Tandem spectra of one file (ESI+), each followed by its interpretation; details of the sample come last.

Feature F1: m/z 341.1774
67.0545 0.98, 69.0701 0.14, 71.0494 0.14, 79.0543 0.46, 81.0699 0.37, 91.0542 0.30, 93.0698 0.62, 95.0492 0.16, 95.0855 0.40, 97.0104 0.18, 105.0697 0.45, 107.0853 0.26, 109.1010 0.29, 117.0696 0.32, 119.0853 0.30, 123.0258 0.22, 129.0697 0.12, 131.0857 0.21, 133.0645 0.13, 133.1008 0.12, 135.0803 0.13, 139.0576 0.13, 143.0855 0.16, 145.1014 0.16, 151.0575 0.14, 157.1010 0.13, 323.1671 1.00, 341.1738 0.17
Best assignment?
Tentative composition C18H29O4S+. tR 265 s.
Annotated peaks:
  m/z 67.0545 C5H7+
  m/z 69.0701 C5H9+
  m/z 71.0494 C4H7O+
  m/z 79.0543 C6H7+
  m/z 81.0699 C6H9+
  m/z 91.0542 C7H7+
  m/z 93.0698 C7H9+
  m/z 95.0492 C6H7O+
  m/z 95.0855 C7H11+
  m/z 97.0104 C5H5S+
  m/z 105.0697 C8H9+
  m/z 107.0853 C8H11+
  m/z 109.1010 C8H13+
  m/z 117.0696 C9H9+
  m/z 119.0853 C9H11+
  m/z 123.0258 C7H7S+
  m/z 129.0697 C10H9+
  m/z 131.0857 C10H11+
  m/z 133.0645 C9H9O+
  m/z 133.1008 C10H13+
  m/z 135.0803 C9H11O+
  m/z 139.0576 C8H11S+
  m/z 143.0855 C11H11+
  m/z 145.1014 C11H13+
  m/z 151.0575 C9H11S+
  m/z 157.1010 C12H13+
  m/z 323.1671 C18H27O3S+ loss of H2O
  m/z 341.1738 C18H29O4S+ precursor

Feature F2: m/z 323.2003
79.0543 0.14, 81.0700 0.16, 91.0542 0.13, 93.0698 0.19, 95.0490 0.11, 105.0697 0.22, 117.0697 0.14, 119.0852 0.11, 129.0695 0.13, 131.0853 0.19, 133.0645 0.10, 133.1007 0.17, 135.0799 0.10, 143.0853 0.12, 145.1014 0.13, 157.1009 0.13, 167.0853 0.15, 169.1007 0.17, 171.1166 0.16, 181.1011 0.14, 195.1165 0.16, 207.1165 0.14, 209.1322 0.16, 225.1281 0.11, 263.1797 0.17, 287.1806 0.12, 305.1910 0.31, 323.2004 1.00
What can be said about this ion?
Ion formula C22H27O2+; adduct and structure open. tR 283 s.
Annotated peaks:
  m/z 79.0543 C6H7+
  m/z 81.0700 C6H9+
  m/z 91.0542 C7H7+
  m/z 93.0698 C7H9+
  m/z 95.0490 C6H7O+
  m/z 105.0697 C8H9+
  m/z 117.0697 C9H9+
  m/z 119.0852 C9H11+
  m/z 129.0695 C10H9+
  m/z 131.0853 C10H11+
  m/z 133.0645 C9H9O+
  m/z 133.1007 C10H13+
  m/z 135.0799 C9H11O+
  m/z 143.0853 C11H11+
  m/z 145.1014 C11H13+
  m/z 157.1009 C12H13+
  m/z 167.0853 C13H11+
  m/z 169.1007 C13H13+
  m/z 171.1166 C13H15+
  m/z 181.1011 C14H13+
  m/z 195.1165 C15H15+
  m/z 207.1165 C16H15+
  m/z 209.1322 C16H17+
  m/z 225.1281 C16H17O+ loss of C6H10O
  m/z 263.1797 C20H23+ loss of C2H4O2
  m/z 323.2004 C22H27O2+ precursor

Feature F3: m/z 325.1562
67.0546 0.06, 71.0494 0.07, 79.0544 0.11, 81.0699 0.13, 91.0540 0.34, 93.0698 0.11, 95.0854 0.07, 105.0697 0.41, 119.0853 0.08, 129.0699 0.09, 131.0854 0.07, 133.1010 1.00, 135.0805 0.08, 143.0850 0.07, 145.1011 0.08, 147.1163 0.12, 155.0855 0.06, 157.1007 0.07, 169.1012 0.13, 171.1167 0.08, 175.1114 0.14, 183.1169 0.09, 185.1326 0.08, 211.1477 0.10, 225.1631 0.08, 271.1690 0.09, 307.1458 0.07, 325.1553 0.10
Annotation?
Ion C19H21N2O3+, likely [M+H]+ of C19H20N2O3; structure open. tR 267 s.
Annotated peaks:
  m/z 67.0546 C5H7+
  m/z 71.0494 C4H7O+
  m/z 79.0544 C6H7+
  m/z 81.0699 C6H9+
  m/z 91.0540 C7H7+
  m/z 93.0698 C7H9+
  m/z 95.0854 C7H11+
  m/z 105.0697 C8H9+
  m/z 119.0853 C9H11+
  m/z 129.0699 C10H9+
  m/z 131.0854 C10H11+
  m/z 133.1010 C10H13+
  m/z 135.0805 C9H11O+
  m/z 143.0850 C11H11+
  m/z 145.1011 C11H13+
  m/z 147.1163 C11H15+
  m/z 155.0855 C12H11+
  m/z 157.1007 C12H13+
  m/z 169.1012 C13H13+
  m/z 171.1167 C13H15+
  m/z 175.1114 C12H15O+
  m/z 183.1169 C14H15+
  m/z 185.1326 C14H17+
  m/z 211.1477 C16H19+
  m/z 225.1631 C17H21+ loss of C2N2O3
  m/z 325.1553 C19H21N2O3+ precursor

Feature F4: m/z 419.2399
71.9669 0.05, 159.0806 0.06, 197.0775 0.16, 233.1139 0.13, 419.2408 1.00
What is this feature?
Tentative composition C22H36NaO6+. tR 284 s.
Annotated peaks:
  m/z 159.0806 C11H11O+
  m/z 197.0775 C8H14NaO4+
  m/z 233.1139 C12H18NaO3+
  m/z 419.2408 C22H36NaO6+ precursor

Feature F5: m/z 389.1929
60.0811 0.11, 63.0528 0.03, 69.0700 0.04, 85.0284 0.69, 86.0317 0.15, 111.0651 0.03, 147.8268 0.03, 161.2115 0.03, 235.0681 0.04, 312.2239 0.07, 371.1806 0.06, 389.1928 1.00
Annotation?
Tentative composition C20H30NaO6+. This scan alone may not settle the call. tR 271 s.
Annotated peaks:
  m/z 69.0700 C5H9+
  m/z 85.0284 C4H5O2+
  m/z 389.1928 C20H30NaO6+ precursor

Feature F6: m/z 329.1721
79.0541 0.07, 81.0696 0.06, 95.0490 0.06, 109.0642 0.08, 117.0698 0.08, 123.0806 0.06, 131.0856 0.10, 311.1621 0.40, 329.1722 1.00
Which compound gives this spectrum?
Tentative composition C18H26NaO4+. tR 269 s.
Annotated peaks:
  m/z 79.0541 C6H7+
  m/z 81.0696 C6H9+
  m/z 95.0490 C6H7O+
  m/z 109.0642 C7H9O+
  m/z 117.0698 C9H9+
  m/z 123.0806 C8H11O+
  m/z 131.0856 C10H11+
  m/z 311.1621 C18H24NaO3+ loss of H2O
  m/z 329.1722 C18H26NaO4+ precursor

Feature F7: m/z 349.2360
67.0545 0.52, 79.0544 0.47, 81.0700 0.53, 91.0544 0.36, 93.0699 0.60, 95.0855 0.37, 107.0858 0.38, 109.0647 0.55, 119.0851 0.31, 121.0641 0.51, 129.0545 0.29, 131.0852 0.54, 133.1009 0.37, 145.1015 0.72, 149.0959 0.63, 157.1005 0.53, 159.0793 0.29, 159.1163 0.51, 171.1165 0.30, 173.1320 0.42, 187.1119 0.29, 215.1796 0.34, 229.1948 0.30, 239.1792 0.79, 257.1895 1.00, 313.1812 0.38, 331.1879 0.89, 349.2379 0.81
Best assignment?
Tentative composition C21H33O4+. tR 266 s.
Annotated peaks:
  m/z 67.0545 C5H7+
  m/z 79.0544 C6H7+
  m/z 81.0700 C6H9+
  m/z 91.0544 C7H7+
  m/z 93.0699 C7H9+
  m/z 95.0855 C7H11+
  m/z 107.0858 C8H11+
  m/z 109.0647 C7H9O+
  m/z 119.0851 C9H11+
  m/z 121.0641 C8H9O+
  m/z 129.0545 C6H9O3+
  m/z 131.0852 C10H11+
  m/z 133.1009 C10H13+
  m/z 145.1015 C11H13+
  m/z 149.0959 C10H13O+
  m/z 157.1005 C12H13+
  m/z 159.0793 C11H11O+
  m/z 159.1163 C12H15+
  m/z 171.1165 C13H15+
  m/z 173.1320 C13H17+
  m/z 187.1119 C13H15O+
  m/z 215.1796 C16H23+
  m/z 229.1948 C17H25+
  m/z 239.1792 C18H23+
  m/z 257.1895 C18H25O+ loss of C3H8O3
  m/z 349.2379 C21H33O4+ precursor

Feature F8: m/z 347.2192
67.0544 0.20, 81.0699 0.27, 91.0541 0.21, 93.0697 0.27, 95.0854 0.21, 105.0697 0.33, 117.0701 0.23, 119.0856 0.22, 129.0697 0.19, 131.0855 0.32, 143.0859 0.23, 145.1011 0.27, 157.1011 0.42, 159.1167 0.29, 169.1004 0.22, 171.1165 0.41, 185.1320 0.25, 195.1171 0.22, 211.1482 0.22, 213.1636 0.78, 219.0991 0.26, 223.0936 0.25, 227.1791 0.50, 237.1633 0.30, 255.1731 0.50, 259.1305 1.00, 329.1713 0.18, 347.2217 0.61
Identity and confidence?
Small ions: 145.1011 C11H13+, 143.0859 C11H11+, 131.0855 C10H11+, 129.0697 C10H9+, 119.0856 C9H11+, 117.0701 C9H9+, 105.0697 C8H9+, 95.0854 C7H11+, 93.0697 C7H9+, 91.0541 C7H7+, 81.0699 C6H9+, 67.0544 C5H7+. Possible markers: 91.0541 (benzyl or tropylium). Ranked ion formulas (unconfirmed): C19H32NaO4+ 0.46. tR 264 s.

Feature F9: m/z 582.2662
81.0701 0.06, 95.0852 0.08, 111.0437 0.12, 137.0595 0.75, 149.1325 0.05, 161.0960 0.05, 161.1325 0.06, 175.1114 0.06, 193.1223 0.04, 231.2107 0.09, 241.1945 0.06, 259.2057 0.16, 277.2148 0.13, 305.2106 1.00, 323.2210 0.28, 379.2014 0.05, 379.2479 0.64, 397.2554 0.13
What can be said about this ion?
Small ions: 161.1325 C12H17+, 111.0437 C6H7O2+, 95.0852 C7H11+, 81.0701 C6H9+. tR 264 s.

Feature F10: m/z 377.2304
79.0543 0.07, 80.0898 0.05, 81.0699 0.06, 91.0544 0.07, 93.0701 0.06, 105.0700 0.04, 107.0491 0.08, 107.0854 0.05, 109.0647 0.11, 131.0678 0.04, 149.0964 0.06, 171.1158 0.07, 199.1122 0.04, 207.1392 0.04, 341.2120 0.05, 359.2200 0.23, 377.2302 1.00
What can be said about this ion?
Tentative composition C22H33O5+. This scan alone may not settle the call. tR 271 s.
Annotated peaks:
  m/z 79.0543 C6H7+
  m/z 81.0699 C6H9+
  m/z 91.0544 C7H7+
  m/z 93.0701 C7H9+
  m/z 105.0700 C8H9+
  m/z 107.0491 C7H7O+
  m/z 107.0854 C8H11+
  m/z 109.0647 C7H9O+
  m/z 149.0964 C10H13O+
  m/z 171.1158 C13H15+
  m/z 199.1122 C14H15O+
  m/z 341.2120 C22H29O3+ loss of 2 H2O
  m/z 359.2200 C22H31O4+ loss of H2O
  m/z 377.2302 C22H33O5+ precursor

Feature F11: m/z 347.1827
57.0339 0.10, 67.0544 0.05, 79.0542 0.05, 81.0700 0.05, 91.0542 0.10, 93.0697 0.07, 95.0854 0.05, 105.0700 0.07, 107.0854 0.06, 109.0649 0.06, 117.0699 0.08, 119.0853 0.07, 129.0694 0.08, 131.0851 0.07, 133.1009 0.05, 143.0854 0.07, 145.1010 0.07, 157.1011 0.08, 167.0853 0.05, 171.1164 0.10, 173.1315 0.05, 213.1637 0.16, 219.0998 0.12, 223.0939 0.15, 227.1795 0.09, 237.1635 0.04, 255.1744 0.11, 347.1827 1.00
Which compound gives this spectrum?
Ion C18H28NaO5+, likely [M+Na]+ of C18H28O5; structure open. tR 267 s.
Annotated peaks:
  m/z 57.0339 C3H5O+
  m/z 67.0544 C5H7+
  m/z 79.0542 C6H7+
  m/z 81.0700 C6H9+
  m/z 91.0542 C7H7+
  m/z 93.0697 C7H9+
  m/z 95.0854 C7H11+
  m/z 105.0700 C8H9+
  m/z 107.0854 C8H11+
  m/z 109.0649 C7H9O+
  m/z 117.0699 C9H9+
  m/z 119.0853 C9H11+
  m/z 129.0694 C10H9+
  m/z 131.0851 C10H11+
  m/z 133.1009 C10H13+
  m/z 143.0854 C11H11+
  m/z 145.1010 C11H13+
  m/z 157.1011 C12H13+
  m/z 167.0853 C13H11+
  m/z 171.1164 C13H15+
  m/z 173.1315 C13H17+
  m/z 213.1637 C16H21+
  m/z 219.0998 C11H16NaO3+
  m/z 223.0939 C10H16NaO4+
  m/z 227.1795 C17H23+
  m/z 255.1744 C18H23O+ loss of H5NaO4
  m/z 347.1827 C18H28NaO5+ precursor

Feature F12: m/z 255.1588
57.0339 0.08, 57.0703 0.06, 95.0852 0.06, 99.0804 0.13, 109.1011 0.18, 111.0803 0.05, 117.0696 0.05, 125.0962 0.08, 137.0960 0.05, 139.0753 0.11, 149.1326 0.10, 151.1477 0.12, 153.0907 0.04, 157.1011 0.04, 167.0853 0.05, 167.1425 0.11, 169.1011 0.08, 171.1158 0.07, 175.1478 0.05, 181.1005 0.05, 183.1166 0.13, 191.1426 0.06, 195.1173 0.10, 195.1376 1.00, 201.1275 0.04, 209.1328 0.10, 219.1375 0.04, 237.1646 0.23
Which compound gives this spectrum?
Ion C14H23O4+, likely [M+H]+ of C14H22O4; structure open. tR 288 s.
Annotated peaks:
  m/z 57.0339 C3H5O+
  m/z 57.0703 C4H9+
  m/z 95.0852 C7H11+
  m/z 99.0804 C6H11O+
  m/z 109.1011 C8H13+
  m/z 111.0803 C7H11O+
  m/z 117.0696 C9H9+
  m/z 125.0962 C8H13O+
  m/z 137.0960 C9H13O+
  m/z 139.0753 C8H11O2+
  m/z 149.1326 C11H17+
  m/z 151.1477 C11H19+
  m/z 153.0907 C9H13O2+
  m/z 157.1011 C12H13+ loss of C2H10O4
  m/z 167.0853 C13H11+ loss of CH12O4
  m/z 167.1425 C11H19O+ loss of C3H4O3
  m/z 169.1011 C13H13+ loss of CH10O4
  m/z 171.1158 C13H15+ loss of CH8O4
  m/z 175.1478 C13H19+ loss of CH4O4
  m/z 183.1166 C14H15+ loss of H8O4
  m/z 191.1426 C13H19O+ loss of CH2O2 + H2O
  m/z 195.1376 C12H19O2+ loss of C2H4O2
  m/z 201.1275 C14H17O+ loss of 3 H2O
  m/z 219.1375 C14H19O2+ loss of 2 H2O

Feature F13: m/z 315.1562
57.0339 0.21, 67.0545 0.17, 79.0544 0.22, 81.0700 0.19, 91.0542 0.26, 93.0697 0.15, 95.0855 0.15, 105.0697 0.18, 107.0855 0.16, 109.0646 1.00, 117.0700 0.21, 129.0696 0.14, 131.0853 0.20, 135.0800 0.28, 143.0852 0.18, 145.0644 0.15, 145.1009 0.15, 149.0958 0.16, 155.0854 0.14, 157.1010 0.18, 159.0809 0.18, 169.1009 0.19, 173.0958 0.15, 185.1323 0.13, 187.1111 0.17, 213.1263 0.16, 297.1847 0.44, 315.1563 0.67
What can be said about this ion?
Tentative composition C17H24NaO4+. This scan alone may not settle the call. tR 286 s.
Candidates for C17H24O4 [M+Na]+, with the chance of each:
  14% isotrichodermin, CC(=O)OC1CC2(C)C3(C)CCC(C)=CC3OC1C21CO1
  4% CC(=O)OC1CC2C(C)CCC3C(C)C(=O)OC23C=C1C
  82% something else
Annotated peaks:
  m/z 57.0339 C3H5O+
  m/z 67.0545 C5H7+
  m/z 79.0544 C6H7+
  m/z 81.0700 C6H9+
  m/z 91.0542 C7H7+
  m/z 93.0697 C7H9+
  m/z 95.0855 C7H11+
  m/z 105.0697 C8H9+
  m/z 107.0855 C8H11+
  m/z 109.0646 C7H9O+
  m/z 117.0700 C9H9+
  m/z 129.0696 C10H9+
  m/z 131.0853 C10H11+
  m/z 135.0800 C9H11O+
  m/z 143.0852 C11H11+
  m/z 145.0644 C10H9O+
  m/z 145.1009 C11H13+
  m/z 149.0958 C10H13O+
  m/z 155.0854 C12H11+
  m/z 157.1010 C12H13+
  m/z 159.0809 C11H11O+
  m/z 169.1009 C13H13+
  m/z 173.0958 C12H13O+
  m/z 185.1323 C14H17+
  m/z 187.1111 C13H15O+
  m/z 213.1263 C15H17O+
  m/z 315.1563 C17H24NaO4+ precursor

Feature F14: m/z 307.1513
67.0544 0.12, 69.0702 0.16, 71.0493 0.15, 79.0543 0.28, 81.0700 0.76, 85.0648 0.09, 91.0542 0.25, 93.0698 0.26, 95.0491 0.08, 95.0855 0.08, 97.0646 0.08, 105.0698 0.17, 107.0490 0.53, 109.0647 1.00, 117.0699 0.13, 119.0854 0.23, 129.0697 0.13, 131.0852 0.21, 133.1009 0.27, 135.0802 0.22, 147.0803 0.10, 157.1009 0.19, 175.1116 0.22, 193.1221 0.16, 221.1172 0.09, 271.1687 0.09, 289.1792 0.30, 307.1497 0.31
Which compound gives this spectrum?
Ion C15H24NaO5+, likely [M+Na]+ of C15H24O5; structure open. tR 261 s.
Annotated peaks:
  m/z 67.0544 C5H7+
  m/z 69.0702 C5H9+
  m/z 71.0493 C4H7O+
  m/z 79.0543 C6H7+
  m/z 81.0700 C6H9+
  m/z 85.0648 C5H9O+
  m/z 91.0542 C7H7+
  m/z 93.0698 C7H9+
  m/z 95.0491 C6H7O+
  m/z 95.0855 C7H11+
  m/z 97.0646 C6H9O+
  m/z 105.0698 C8H9+
  m/z 107.0490 C7H7O+
  m/z 109.0647 C7H9O+
  m/z 117.0699 C9H9+
  m/z 119.0854 C9H11+
  m/z 129.0697 C10H9+
  m/z 131.0852 C10H11+
  m/z 133.1009 C10H13+
  m/z 135.0802 C9H11O+
  m/z 147.0803 C10H11O+
  m/z 157.1009 C12H13+
  m/z 175.1116 C12H15O+
  m/z 193.1221 C12H17O2+
  m/z 221.1172 C13H17O3+ loss of C2H7NaO2
  m/z 307.1497 C15H24NaO5+ precursor

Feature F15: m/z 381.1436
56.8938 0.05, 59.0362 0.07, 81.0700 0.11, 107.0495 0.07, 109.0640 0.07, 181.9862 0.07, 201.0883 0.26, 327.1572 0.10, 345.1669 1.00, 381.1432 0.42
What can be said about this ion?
Tentative composition C18H27ClNaO5+. tR 258 s.
Candidates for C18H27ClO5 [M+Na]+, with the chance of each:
  11% CC1CC(C)(O)CC2C(O)C(Cl)C(C)C(O)(C=CC=CC(=O)O)C12
  89% something else
Annotated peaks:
  m/z 81.0700 C6H9+
  m/z 107.0495 C7H7O+
  m/z 109.0640 C7H9O+
  m/z 201.0883 C11H14NaO2+
  m/z 345.1669 C18H26NaO5+ loss of HCl
  m/z 381.1432 C18H27ClNaO5+ precursor

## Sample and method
Source given for the study: environmental samples
Instrument: Q Exactive
Sample: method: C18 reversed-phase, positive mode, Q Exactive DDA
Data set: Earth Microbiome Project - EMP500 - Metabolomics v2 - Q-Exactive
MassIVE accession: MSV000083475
